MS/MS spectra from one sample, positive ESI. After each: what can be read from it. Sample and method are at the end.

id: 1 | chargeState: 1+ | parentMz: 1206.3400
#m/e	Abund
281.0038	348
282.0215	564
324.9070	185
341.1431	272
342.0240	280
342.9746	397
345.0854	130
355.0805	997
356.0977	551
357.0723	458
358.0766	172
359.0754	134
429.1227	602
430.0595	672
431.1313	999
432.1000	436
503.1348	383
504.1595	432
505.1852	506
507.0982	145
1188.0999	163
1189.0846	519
Reads as siloxane background ion. This scan alone may not settle the call. Confidence 0.89. Observed at 1550 s.

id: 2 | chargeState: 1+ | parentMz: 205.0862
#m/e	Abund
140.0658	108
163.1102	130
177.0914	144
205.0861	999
Tentative composition C12H13O3+. Observed at 1552 s.

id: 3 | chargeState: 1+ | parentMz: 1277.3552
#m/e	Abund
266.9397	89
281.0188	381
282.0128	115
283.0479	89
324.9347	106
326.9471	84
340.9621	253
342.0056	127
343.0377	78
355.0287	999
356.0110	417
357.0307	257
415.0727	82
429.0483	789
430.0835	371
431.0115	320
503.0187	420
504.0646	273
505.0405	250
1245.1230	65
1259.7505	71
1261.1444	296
Reads as siloxane background ion. This scan alone may not settle the call. Confidence 0.93. Observed at 1563 s.

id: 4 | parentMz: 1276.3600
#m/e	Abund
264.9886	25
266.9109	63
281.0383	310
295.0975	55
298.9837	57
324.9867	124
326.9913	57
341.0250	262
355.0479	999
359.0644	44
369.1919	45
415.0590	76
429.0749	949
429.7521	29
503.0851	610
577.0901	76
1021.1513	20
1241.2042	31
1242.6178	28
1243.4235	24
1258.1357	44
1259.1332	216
Reads as siloxane background ion. This scan alone may not settle the call. Confidence 0.93. Observed at 1565 s.

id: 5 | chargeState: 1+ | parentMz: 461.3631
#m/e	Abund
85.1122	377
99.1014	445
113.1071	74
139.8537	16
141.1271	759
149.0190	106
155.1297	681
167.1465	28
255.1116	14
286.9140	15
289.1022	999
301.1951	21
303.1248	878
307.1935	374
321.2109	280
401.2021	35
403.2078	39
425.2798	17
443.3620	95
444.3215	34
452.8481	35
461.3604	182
Tentative composition C29H49O4+. This ion alone may not settle the call. Much of the strong signal is not assigned to this ion. Observed at 1572 s.

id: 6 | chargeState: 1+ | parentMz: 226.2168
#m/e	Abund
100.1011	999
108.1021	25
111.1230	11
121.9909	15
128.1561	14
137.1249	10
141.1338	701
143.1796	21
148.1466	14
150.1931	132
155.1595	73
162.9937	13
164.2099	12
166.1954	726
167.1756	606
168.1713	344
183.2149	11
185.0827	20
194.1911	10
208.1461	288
Tentative composition C14H28NO+. This scan alone may not settle the call. Much of the strong signal is not assigned to this ion. Observed at 1578 s.

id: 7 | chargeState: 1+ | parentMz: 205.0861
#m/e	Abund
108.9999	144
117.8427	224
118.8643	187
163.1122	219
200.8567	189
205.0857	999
Tentative composition C12H13O3+. Observed at 1586 s.

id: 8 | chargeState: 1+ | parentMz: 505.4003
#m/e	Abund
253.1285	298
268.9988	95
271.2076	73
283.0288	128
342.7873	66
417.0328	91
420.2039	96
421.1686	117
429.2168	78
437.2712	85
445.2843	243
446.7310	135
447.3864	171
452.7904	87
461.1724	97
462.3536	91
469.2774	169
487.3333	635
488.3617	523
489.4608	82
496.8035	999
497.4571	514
Tentative composition C30H53N2O4+. This scan alone may not settle the call. Observed at 1588 s.

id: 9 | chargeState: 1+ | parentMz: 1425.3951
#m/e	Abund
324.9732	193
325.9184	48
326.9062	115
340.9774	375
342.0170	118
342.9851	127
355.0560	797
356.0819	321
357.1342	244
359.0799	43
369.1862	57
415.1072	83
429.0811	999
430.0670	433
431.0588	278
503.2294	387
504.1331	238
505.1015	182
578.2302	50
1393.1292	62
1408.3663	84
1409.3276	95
Reads as siloxane background ion. This scan alone may not settle the call. Confidence 0.93. Observed at 1596 s.

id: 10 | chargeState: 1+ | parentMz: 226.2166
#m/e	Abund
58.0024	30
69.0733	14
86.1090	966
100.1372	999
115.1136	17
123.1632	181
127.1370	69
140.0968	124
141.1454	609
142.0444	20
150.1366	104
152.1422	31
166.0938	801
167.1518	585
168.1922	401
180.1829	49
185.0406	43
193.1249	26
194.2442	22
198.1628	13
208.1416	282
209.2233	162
Tentative composition C14H28NO+. This scan alone may not settle the call. Much of the strong signal is not assigned to this ion. Observed at 1605 s.

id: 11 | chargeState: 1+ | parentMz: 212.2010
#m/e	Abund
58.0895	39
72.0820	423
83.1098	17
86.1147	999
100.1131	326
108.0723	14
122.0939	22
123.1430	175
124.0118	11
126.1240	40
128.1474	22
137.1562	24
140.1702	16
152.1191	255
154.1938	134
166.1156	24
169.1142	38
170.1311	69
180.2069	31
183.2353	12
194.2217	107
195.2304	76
Tentative composition C13H26NO+. This scan alone may not settle the call. Much of the strong signal is not assigned to this ion. Observed at 1606 s.

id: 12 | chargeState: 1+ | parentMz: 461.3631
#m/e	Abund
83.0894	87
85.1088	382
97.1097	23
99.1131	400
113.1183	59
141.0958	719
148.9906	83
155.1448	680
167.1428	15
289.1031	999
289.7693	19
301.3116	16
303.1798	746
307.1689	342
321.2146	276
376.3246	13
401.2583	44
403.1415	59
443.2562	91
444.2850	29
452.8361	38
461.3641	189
Tentative composition C29H49O4+. This scan alone may not settle the call. Much of the strong signal is not assigned to this ion. Observed at 1608 s.

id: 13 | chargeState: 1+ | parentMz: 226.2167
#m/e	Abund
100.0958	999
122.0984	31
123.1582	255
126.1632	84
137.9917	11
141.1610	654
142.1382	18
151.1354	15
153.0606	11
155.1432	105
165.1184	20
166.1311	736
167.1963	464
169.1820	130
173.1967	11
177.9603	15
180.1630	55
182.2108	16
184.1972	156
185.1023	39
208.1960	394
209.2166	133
Tentative composition C14H28NO+. This scan alone may not settle the call. Much of the strong signal is not assigned to this ion. Observed at 1635 s.

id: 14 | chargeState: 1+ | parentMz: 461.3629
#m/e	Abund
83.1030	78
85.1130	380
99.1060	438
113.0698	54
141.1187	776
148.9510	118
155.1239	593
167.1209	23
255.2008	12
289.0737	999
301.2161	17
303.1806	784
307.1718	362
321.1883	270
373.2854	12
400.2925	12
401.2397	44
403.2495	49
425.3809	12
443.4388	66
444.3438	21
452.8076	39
Tentative composition C29H49O4+. This ion alone may not settle the call. Much of the strong signal is not assigned to this ion. Observed at 1636 s.

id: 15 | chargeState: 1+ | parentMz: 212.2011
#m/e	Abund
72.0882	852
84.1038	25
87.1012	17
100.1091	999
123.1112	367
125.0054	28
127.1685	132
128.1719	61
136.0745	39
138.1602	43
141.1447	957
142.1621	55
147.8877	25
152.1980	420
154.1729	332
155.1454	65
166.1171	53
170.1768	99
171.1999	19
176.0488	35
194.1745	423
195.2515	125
Tentative composition C13H26NO+. Much of the strong signal is not assigned to this ion. Observed at 1642 s.

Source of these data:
Instrument: LTQ Velos ETD
Sample: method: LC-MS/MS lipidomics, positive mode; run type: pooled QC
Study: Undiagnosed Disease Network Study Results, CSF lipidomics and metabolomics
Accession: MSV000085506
